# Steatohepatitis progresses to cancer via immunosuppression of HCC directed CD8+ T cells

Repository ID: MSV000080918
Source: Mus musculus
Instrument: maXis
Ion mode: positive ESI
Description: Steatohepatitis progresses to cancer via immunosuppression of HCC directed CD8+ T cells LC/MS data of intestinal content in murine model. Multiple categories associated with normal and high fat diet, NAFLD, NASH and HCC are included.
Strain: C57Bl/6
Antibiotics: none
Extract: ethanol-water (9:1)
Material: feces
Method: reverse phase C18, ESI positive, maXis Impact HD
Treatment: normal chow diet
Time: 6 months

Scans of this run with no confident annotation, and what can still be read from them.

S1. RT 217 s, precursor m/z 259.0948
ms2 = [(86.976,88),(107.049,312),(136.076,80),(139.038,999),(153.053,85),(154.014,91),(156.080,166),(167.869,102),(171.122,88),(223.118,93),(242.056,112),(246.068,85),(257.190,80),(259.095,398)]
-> Ion formula probably C15H15O4+. Estimated probability 0.66.
Annotated peaks: 259.095 precursor | 153.053 C8H9O3+ (loss of C7H6O) | 139.038 C7H7O3+ (loss of C8H8O) | 107.049 C7H7O+ (loss of C8H8O3)

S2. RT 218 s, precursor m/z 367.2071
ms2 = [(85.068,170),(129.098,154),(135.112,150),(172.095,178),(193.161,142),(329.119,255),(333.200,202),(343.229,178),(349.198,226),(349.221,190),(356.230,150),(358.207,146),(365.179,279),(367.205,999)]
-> Ion formula probably C20H31O6+. A better scan would help confirm this. Much of the strong signal is not assigned to this ion.

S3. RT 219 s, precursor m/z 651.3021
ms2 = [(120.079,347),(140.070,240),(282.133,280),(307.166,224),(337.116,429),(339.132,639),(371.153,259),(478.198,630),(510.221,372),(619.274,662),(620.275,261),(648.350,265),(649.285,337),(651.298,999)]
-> Ion formula probably C34H43N4O9+. A better scan would help confirm this. Estimated probability 0.65.
Annotated peaks: 651.298 precursor | 619.274 C33H39N4O8+ (loss of CH4O) | 371.153 C15H23N4O7+ | 282.133 C14H20NO5+ | 140.070 C7H10NO2+ | 120.079 C8H10N+

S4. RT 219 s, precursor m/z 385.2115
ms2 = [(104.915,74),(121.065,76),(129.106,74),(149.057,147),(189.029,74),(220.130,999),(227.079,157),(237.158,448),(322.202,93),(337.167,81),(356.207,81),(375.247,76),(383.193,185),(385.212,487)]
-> Ion formula C22H29N2O4+; adduct and structure open. A better scan would help confirm this. Estimated probability 0.90.
Annotated peaks: 385.212 precursor | 237.158 C13H21N2O2+ (loss of C9H8O2) | 227.079 C13H11N2O2+ (loss of C9H18O2) | 220.130 C13H18NO2+ (loss of C9H11NO2) | 189.029 C9H5N2O3+ (loss of C13H24O) | 149.057 C9H9O2+ | 121.065 C8H9O+

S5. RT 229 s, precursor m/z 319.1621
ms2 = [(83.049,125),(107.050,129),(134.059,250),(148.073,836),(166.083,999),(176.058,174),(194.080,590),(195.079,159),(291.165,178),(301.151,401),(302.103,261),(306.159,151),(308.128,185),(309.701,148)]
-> C17H23N2O4+; most likely C17H22N2O4 as [M+H]+. No structure assigned. A better scan would help confirm this. Estimated probability 0.74.
Annotated peaks: 301.151 C17H21N2O3+ (loss of H2O) | 195.079 C14H11O+ (loss of C3H12N2O3) | 194.080 C10H12NO3+ (loss of C7H11NO) | 148.073 C9H10NO+ (loss of C8H13NO3) | 134.059 C8H8NO+ (loss of C9H15NO3) | 107.050 C7H7O+ | 83.049 C5H7O+
Candidates for C17H22N2O4 [M+H]+, with the chance of each: CCc1c(Cc2[nH]c(C(=O)O)c(C)c2CC)[nH]c(C(=O)O)c1C, p=0.17 | not listed, p=0.83

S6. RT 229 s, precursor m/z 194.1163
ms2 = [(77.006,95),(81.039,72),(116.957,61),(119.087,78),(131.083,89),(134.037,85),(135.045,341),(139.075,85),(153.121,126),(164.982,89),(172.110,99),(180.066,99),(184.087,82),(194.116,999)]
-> Ion formula probably C11H16NO2+.

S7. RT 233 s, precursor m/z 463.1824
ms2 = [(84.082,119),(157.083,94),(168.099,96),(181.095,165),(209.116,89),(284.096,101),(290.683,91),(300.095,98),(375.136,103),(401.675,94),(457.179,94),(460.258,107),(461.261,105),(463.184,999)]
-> Tentatively Diferuloyl putrescine, COc1cc(C=CC(=O)NCCCCNC(=O)C=Cc2ccc(O)c(OC)c2)ccc1O or a related isomer (C24H28N2O6, [M+Na]+). This ion alone may not settle the call. Estimated probability 0.69.
Annotated peaks: 463.184 precursor | 375.136 C22H19N2O4+ (loss of C2H9NaO2) | 168.099 C7H15NNaO2+ | 157.083 C6H14NaO3+

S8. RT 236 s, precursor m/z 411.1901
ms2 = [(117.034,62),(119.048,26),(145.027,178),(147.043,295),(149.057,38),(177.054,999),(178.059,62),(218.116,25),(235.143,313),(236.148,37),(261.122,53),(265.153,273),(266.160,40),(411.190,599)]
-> Likely COc1cc(C=CC(=O)NCCCCNC(=O)C=Cc2ccc(O)cc2)ccc1O (C23H26N2O5, [M+H]+). Estimated probability 0.72.
Annotated peaks: 411.190 precursor | 265.153 C14H21N2O3+ (loss of C9H6O2) | 261.122 C14H17N2O3+ (loss of C9H10O2) | 235.143 C13H19N2O2+ from *NCCCCNC(=O)C=Cc1ccc(O)cc1 | 177.054 C10H9O3+ feruloyl acylium | 147.043 C9H7O2+ coumaroyl acylium | 145.027 C9H5O2+ | 117.034 C8H5O+
Candidates for C23H26N2O5 [M+H]+, with the chance of each: COc1cc(C=CC(=O)NCCCCNC(=O)C=Cc2ccc(O)cc2)ccc1O, p=0.72 | Coumaroyl feruloylputrescine, COc1cc(C=CC(=O)N(CCCCN)C(=O)C=Cc2ccc(O)cc2)ccc1O, p=0.04 | not listed, p=0.24

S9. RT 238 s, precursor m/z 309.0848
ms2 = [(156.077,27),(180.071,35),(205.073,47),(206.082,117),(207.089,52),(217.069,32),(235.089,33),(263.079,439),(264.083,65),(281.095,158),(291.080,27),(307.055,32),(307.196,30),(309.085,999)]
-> C17H13N2O4+; most likely C17H12N2O4 as [M+H]+. No structure assigned. A better scan would help confirm this. Estimated probability 0.82.
Annotated peaks: 309.085 precursor | 263.079 C16H11N2O2+ (loss of CH2O2) | 207.089 C14H11N2+ (loss of C3H2O4) | 205.073 C14H9N2+ (loss of C3H4O4)
Candidates for C17H12N2O4 [M+H]+, with the chance of each: Flazin, O=C(O)c1cc2c([nH]c3ccccc32)c(-c2ccc(CO)o2)n1, p=0.39 | Chaetominedione, O=c1[nH]c(O)c2cc3ccccc3nc2c1-c1ccc(CO)o1, p=0.03 | not listed, p=0.58

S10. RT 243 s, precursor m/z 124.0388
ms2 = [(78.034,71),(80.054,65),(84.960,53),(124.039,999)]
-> Ion formula probably C6H6NO2+. A better scan would help confirm this.

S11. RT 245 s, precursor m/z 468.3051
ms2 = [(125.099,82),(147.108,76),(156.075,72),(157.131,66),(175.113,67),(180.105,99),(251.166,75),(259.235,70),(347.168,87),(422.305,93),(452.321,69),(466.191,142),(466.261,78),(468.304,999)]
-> Ion formula probably C24H42N3O6+. A better scan would help confirm this.

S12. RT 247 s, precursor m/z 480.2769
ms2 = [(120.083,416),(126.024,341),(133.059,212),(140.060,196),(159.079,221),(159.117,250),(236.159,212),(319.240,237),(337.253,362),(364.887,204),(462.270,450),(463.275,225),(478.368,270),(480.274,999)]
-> Ion formula C26H42NO5S+; adduct and structure open. Class: Steroids and steroid derivatives. A better scan would help confirm this. Estimated probability 0.91.
Annotated peaks: 480.274 precursor | 462.270 C26H40NO4S+ (loss of H2O) | 319.240 C24H31+ (loss of C2H11NO5S) | 159.117 C12H15+ | 159.079 C11H11O+ | 120.083 C5H14NS+

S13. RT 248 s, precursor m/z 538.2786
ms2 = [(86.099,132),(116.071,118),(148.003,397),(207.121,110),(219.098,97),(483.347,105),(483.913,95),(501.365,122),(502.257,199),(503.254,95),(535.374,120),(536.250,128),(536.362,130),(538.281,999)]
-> Ion formula probably C26H45NNaO7S+.

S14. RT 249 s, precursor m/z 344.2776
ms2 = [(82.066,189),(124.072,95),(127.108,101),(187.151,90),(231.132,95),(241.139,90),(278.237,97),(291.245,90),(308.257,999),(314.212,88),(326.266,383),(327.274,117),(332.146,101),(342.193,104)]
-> Ion formula probably C19H38NO4+. Estimated probability 0.89.
Annotated peaks: 326.266 C19H36NO3+ (loss of H2O) | 308.257 C19H34NO2+ (loss of 2 H2O) | 82.066 C5H8N+

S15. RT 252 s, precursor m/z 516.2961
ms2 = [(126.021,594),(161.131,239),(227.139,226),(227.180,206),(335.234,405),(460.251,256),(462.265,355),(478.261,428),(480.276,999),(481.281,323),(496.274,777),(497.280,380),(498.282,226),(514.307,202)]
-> [M+H]+ of C26H45NO7S; probably taurohyocholic acid, CC(CCC(=O)NCCS(=O)(=O)O)C1CCC2C3C(O)C(O)C4CC(O)CCC4(C)C3CCC12C or a near isomer. Class: Steroids and steroid derivatives. Estimated probability 0.74.
Annotated peaks: 498.282 C26H44NO6S+ (loss of H2O) | 480.276 C26H42NO5S+ (loss of 2 H2O) | 462.265 C26H40NO4S+ (loss of 3 H2O) | 335.234 C24H31O+ (loss of C2H15NO6S) | 161.131 C12H17+ | 126.021 C2H8NO3S+
Candidates for C26H45NO7S [M+H]+, with the chance of each: taurohyocholic acid, CC(CCC(=O)NCCS(=O)(=O)O)C1CCC2C3C(O)C(O)C4CC(O)CCC4(C)C3CCC12C, p=0.24 | CC(CCC(=O)NCCS(=O)(=O)O)C1CCC2C3CC(O)C4CC(O)CCC4(C)C3CC(O)C12C, p=0.05 | CC(CCC(=O)NCCS(=O)(=O)O)C1CCC2C3(O)CCC4CC(O)CCC4(C)C3CC(O)C12C, p=0.03 | not listed, p=0.68

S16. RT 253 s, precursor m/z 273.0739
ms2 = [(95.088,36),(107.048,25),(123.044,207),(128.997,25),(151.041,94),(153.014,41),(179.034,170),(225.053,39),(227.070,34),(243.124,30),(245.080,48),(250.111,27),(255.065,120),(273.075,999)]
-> C15H13O5+; most likely C15H12O5 as [M+H]+. No structure assigned. Estimated probability 0.80.
Annotated peaks: 273.075 precursor | 255.065 C15H11O4+ (loss of H2O) | 245.080 C14H13O4+ (loss of CO) | 227.070 C14H11O3+ (loss of CH2O2) | 225.053 C14H9O3+ (loss of CH4O2) | 179.034 C9H7O4+ (loss of C6H6O) | 123.044 C7H7O2+ (loss of C8H6O3) | 107.048 C7H7O+ (loss of C8H6O4)

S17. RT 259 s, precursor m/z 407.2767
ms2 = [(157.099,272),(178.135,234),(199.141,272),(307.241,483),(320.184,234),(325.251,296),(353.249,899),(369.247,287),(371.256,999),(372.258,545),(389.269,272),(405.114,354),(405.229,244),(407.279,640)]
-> Ion formula C24H39O5+; adduct and structure open. Much of the strong signal is not assigned to this ion.

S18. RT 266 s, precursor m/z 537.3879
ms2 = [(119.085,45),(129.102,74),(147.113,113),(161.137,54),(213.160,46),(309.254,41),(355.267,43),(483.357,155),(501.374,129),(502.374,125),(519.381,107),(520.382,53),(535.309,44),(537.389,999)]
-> [M+H]+ of C30H52N2O6; probably Lys-CA, CC(CCC(=O)NC(CCCCN)C(=O)O)C1CCC2C3C(O)CC4CC(O)CCC4(C)C3CC(O)C12C or a near isomer. Class: Steroids and steroid derivatives. Estimated probability 0.81.
Annotated peaks: 537.389 precursor | 519.381 C30H51N2O5+ (loss of H2O) | 483.357 C30H47N2O3+ (loss of 3 H2O) | 309.254 C18H33N2O2+ | 147.113 C6H15N2O2+ | 129.102 C6H13N2O+ | 119.085 C9H11+
Candidates for C30H52N2O6 [M+H]+, with the chance of each: Lys-CA, CC(CCC(=O)NC(CCCCN)C(=O)O)C1CCC2C3C(O)CC4CC(O)CCC4(C)C3CC(O)C12C, p=0.22 | not listed, p=0.78

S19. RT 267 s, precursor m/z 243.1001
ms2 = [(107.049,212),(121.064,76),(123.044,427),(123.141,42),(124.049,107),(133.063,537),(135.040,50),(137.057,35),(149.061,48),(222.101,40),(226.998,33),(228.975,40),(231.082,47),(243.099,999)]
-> Likely Equol, Oc1ccc(C2COc3cc(O)ccc3C2)cc1 (C15H14O3, [M+H]+). Class: Isoflavonoids. Estimated probability 0.85.
Annotated peaks: 243.099 precursor | 149.061 C9H9O2+ from *C1COc2cc(O)ccc2C1 | 133.063 C9H9O+ (loss of C6H6O2) | 123.044 C7H7O2+ (loss of C8H8O) | 121.064 C8H9O+ (loss of C7H6O2) | 107.049 C7H7O+ hydroxybenzyl
Candidates for C15H14O3 [M+H]+, with the chance of each: Equol, Oc1ccc(C2COc3cc(O)ccc3C2)cc1, p=0.85 | not listed, p=0.15

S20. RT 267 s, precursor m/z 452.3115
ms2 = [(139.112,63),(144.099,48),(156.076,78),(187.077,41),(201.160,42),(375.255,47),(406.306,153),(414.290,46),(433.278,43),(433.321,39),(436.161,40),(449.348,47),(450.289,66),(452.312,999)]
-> Ion formula probably C24H42N3O5+. A better scan would help confirm this. Estimated probability 0.77.
Annotated peaks: 452.312 precursor | 414.290 C21H40N3O5+ (loss of C3H2) | 406.306 C23H40N3O3+ (loss of CH2O2) | 375.255 C23H35O4+ (loss of CH7N3O) | 201.160 C10H21N2O2+ | 187.077 C12H11O2+ | 156.076 C6H10N3O2+ | 144.099 C7H14NO2+ | 139.112 C9H15O+

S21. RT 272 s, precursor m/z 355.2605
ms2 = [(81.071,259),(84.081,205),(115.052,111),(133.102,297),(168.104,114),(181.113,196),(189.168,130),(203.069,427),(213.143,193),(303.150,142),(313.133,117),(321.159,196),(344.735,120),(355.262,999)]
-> Low-mass fragments fit 84.081 C5H10N+, 81.071 C6H9+. Often a marker: 84.081 (lysine or pipecolate immonium); isomers are possible.

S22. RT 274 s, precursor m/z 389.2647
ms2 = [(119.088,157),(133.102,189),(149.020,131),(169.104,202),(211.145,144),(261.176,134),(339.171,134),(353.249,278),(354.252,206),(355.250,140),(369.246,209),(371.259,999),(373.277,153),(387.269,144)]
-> Ion formula C24H37O4+; adduct and structure open. A better scan would help confirm this.

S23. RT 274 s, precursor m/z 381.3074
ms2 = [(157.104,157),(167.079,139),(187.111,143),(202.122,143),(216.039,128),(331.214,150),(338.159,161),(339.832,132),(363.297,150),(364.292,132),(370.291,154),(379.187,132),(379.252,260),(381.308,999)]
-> Ion formula probably C22H41N2O3+. A better scan would help confirm this. Much of the strong signal is not assigned to this ion.

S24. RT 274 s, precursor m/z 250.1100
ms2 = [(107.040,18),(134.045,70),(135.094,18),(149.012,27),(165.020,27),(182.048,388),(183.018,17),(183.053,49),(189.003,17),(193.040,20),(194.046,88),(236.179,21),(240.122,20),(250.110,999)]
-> Tentatively N-(3-methylbut-2-enyl)-2-methylsulfanyl-7H-purin-6-amine, CSc1nc(NCC=C(C)C)c2[nH]cnc2n1 (C11H15N5S, [M+H]+). Estimated probability 0.54.
Annotated peaks: 250.110 precursor | 194.046 C7H8N5S+ (loss of C4H8) | 182.048 C6H8N5S+ (loss of C5H8) | 165.020 C6H5N4S+ (loss of C5H11N) | 134.045 C5H4N5+ (loss of C6H12S)
Candidates for C11H15N5S [M+H]+, with the chance of each: N-(3-methylbut-2-enyl)-2-methylsulfanyl-7H-purin-6-amine, CSc1nc(NCC=C(C)C)c2[nH]cnc2n1, p=0.54 | not listed, p=0.46

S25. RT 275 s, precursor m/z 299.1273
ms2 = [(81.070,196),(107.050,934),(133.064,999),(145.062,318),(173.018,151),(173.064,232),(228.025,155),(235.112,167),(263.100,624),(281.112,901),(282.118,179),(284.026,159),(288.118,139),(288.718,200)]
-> Tentatively Enterolactone, O=C1OCC(Cc2cccc(O)c2)C1Cc1cccc(O)c1 (C18H18O4, [M+H]+). Much of the strong signal is not assigned to this ion.

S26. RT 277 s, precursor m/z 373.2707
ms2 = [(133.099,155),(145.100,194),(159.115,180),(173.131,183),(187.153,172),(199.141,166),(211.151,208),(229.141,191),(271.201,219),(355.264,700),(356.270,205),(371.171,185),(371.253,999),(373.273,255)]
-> Ion formula probably C24H37O3+.

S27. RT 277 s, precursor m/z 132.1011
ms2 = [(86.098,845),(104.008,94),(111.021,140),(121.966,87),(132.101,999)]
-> [M+H]+ of C6H13NO2; probably Leucine, CC(C)CC(N)C(=O)O or a near isomer. Class: Carboxylic acids and derivatives. Estimated probability 0.70.
Annotated peaks: 132.101 precursor | 86.098 C5H12N+ (loss of CH2O2)
Candidates for C6H13NO2 [M+H]+, with the chance of each: Leucine, CC(C)CC(N)C(=O)O, p=0.70 | Isoleucine, CCC(C)C(N)C(=O)O, p=0.05 | not listed, p=0.25

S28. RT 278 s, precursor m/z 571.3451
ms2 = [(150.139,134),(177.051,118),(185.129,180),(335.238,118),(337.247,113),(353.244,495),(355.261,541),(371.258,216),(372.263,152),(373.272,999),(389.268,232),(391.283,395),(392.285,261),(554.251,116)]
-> C30H51O10+; most likely C30H50O10 as [M+H]+. No structure assigned. A better scan would help confirm this. Estimated probability 0.89.
Annotated peaks: 391.283 C24H39O4+ (loss of C6H12O6) | 389.268 C24H37O4+ (loss of C6H14O6) | 373.272 C24H37O3+ (loss of C6H14O7) | 335.238 C17H35O6+
Candidates for C30H50O10 [M+H]+, with the chance of each: CC(CCC(=O)O)C1CCC2C3C(O)C(OC4OC(CO)C(O)C(O)C4O)C4CC(O)CCC4(C)C3CCC12C (in silico), p=0.07 | CC(CCC(=O)O)C1CCC2C3C(O)C(O)C4CC(OC5OC(CO)C(O)C(O)C5O)CCC4(C)C3CCC12C, p=0.05 | not listed, p=0.88

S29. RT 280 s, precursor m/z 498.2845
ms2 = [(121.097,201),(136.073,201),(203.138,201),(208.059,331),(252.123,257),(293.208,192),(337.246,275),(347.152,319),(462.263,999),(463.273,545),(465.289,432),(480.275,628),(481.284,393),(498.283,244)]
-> Ion formula C26H44NO6S+; adduct and structure open. Class: Steroids and steroid derivatives. A better scan would help confirm this. Estimated probability 0.95.
Annotated peaks: 498.283 precursor | 480.275 C26H42NO5S+ (loss of H2O) | 462.263 C26H40NO4S+ (loss of 2 H2O) | 347.152 C16H27O6S+ (loss of C10H17N) | 293.208 C18H29O3+ | 208.059 C10H10NO4+ | 136.073 C8H10NO+
